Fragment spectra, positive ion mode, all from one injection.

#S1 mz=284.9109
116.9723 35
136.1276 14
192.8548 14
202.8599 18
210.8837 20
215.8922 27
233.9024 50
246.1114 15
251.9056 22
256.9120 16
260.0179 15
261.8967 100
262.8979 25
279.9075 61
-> Reads as inorganic or metal-containing ion. Estimated probability 0.65. Retention 768 s.

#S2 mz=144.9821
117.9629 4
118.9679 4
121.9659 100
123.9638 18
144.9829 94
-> Reads as inorganic or metal-containing ion. Estimated probability 0.80. Retention 773 s.

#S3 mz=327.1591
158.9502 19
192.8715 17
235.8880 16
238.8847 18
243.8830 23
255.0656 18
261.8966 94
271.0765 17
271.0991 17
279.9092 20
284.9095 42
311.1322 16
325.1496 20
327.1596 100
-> The ion is C20H23O4+. This scan alone may not settle the call. Some main peaks are unassigned, so the spectrum may be mixed. Retention 775 s.

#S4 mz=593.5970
309.3216 17
310.3098 100 C20H40NO+
311.3145 22
312.3166 4
327.3366 20 C20H43N2O+
328.3366 8
593.5976 67 C38H77N2O2+ (precursor)
-> [M+H]+ of C38H76N2O2; a weak lead is CCCCCCCCCCCCCCCCCC(=O)NCCNC(=O)CCCCCCCCCCCCCCCCC or something close to it. This scan alone may not settle the call. Estimated probability 0.55. Retention 778 s.
Ranked candidates for C38H76N2O2 [M+H]+: CCCCCCCCCCCCCCCCCC(=O)NCCNC(=O)CCCCCCCCCCCCCCCCC 0.55; N-(2-aminoethyl)-N-octadecanoyloctadecanamide, CCCCCCCCCCCCCCCCCC(=O)N(CCN)C(=O)CCCCCCCCCCCCCCCCC 0.04; other 0.41

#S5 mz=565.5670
281.2974 11
282.2244 7
282.2796 78 C18H36NO+
283.2821 22
299.3039 13
300.3019 6
309.3256 13
310.2623 4
310.3117 100 C20H40NO+
311.3078 5
312.3174 6
327.3327 12
499.7223 4
565.5654 53 C36H73N2O2+ (precursor)
-> [M+H]+ of C36H72N2O2; a weak lead is N-[2-(hexadecanoylamino)ethyl]octadecanamide, CCCCCCCCCCCCCCCCCC(=O)NCCNC(=O)CCCCCCCCCCCCCCC or something close to it. This scan alone may not settle the call. Estimated probability 0.69. Retention 779 s.
Ranked candidates for C36H72N2O2 [M+H]+: N-[2-(hexadecanoylamino)ethyl]octadecanamide, CCCCCCCCCCCCCCCCCC(=O)NCCNC(=O)CCCCCCCCCCCCCCC 0.69; other 0.31

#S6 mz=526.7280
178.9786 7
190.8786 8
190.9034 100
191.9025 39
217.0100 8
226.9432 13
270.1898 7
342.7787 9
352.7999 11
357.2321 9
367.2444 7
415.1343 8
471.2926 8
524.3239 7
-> Reads as inorganic or metal-containing ion. Estimated probability 0.65. Retention 783 s.

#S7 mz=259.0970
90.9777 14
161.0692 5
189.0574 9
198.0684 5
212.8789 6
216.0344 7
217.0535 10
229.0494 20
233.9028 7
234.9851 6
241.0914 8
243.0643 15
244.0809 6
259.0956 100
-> The ion is C15H15O4+. Retention 785 s.

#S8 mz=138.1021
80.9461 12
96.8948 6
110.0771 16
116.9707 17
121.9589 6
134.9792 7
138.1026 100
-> Best ion formula, uncertain: C7H12N3+. This scan alone may not settle the call. Retention 795 s.

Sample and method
Species: Citrus sinensis
Acquired on: maXis 4G
Preparation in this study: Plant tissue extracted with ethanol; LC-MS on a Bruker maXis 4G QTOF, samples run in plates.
Sample: material: Leaf; genotype: rootstock: Swingle; strain: Valencia; hlb disease rating: 5
Study: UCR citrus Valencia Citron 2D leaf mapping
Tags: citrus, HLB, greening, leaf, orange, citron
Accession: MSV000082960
